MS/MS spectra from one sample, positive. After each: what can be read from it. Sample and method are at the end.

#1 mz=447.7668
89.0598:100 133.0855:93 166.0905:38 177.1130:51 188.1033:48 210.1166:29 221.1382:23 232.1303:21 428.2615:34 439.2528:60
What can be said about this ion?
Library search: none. Formula: undetermined. Low-mass fragments fit 133.0855 C6H13O3+, 89.0598 C4H9O2+. Possible markers: 133.0855 (polyethylene glycol unit), 89.0598 (polyethylene glycol unit). Eluted at 3.3 min.

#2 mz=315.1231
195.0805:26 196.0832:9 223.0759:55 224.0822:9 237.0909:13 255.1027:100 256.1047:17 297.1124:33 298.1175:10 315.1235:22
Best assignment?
C18H19O5+; most likely C18H18O5 as [M+H]+. No structure assigned. Eluted at 3.3 min.
Peak assignments: 195.0805 C14H11O+; 223.0759 C15H11O2+; 237.0909 C16H13O2+; 297.1124 C18H17O4+; 315.1235 precursor

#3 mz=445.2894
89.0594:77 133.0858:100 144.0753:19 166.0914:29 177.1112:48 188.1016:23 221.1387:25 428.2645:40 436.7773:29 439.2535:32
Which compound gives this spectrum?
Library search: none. Formula: undetermined. Low-mass fragments fit 133.0858 C6H13O3+, 89.0594 C4H9O2+. Possible markers: 133.0858 (polyethylene glycol unit), 89.0594 (polyethylene glycol unit). Eluted at 3.3 min.

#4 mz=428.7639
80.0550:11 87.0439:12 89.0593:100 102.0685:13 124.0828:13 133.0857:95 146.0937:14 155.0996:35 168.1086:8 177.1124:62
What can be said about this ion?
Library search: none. Formula: undetermined. Low-mass fragments fit 133.0857 C6H13O3+, 89.0593 C4H9O2+, 87.0439 C4H7O2+. Possible markers: 133.0857 (polyethylene glycol unit), 89.0593 (polyethylene glycol unit). Eluted at 3.3 min.

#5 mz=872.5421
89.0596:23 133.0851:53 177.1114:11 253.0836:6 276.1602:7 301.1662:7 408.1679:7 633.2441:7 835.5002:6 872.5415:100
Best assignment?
C38H82NO20+; most likely C38H78O20 as [M+NH4]+. No structure assigned. Eluted at 3.3 min.
Chance of each structure for C38H78O20 [M+NH4]+: OCCOCCOCCOCCOCCOCCOCCOCCOCCOCCOCCOCCOCCOCCOCCOCCOCCOCCOCCO 0.39; not listed 0.61
Peak assignments: 89.0596 C4H9O2+; 133.0851 C6H13O3+; 177.1114 C8H17O4+; 276.1602 C16H22NO3+; 301.1662 C18H23NO3+•; 872.5415 precursor

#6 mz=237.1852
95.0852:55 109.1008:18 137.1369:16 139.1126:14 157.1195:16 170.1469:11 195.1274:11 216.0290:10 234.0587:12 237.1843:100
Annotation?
Ion formula C15H25O2+; adduct and structure open. Eluted at 3.4 min.

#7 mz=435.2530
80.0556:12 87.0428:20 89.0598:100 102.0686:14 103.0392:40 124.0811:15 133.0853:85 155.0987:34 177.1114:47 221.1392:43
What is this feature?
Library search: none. Formula: undetermined. Low-mass fragments fit 103.0392 C4H7O3+, 89.0598 C4H9O2+. Possible markers: 89.0598 (polyethylene glycol unit). Eluted at 3.4 min.

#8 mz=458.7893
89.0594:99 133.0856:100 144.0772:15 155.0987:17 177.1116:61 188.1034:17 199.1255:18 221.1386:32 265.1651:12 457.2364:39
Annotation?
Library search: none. Formula: undetermined. Low-mass fragments fit 133.0856 C6H13O3+, 89.0594 C4H9O2+. Possible markers: 133.0856 (polyethylene glycol unit), 89.0594 (polyethylene glycol unit). Eluted at 3.4 min.

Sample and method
Sample origin: Homo sapiens
Instrument: maXis impact HD
Preparation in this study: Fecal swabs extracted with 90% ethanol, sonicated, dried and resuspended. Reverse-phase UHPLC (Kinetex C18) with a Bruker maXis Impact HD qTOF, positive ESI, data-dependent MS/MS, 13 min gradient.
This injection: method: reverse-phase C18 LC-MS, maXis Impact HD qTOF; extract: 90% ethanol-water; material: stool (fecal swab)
Study: American Gut Phase 1 - Metabolomics
Keywords: human, stool, fecal, metabolome
MassIVE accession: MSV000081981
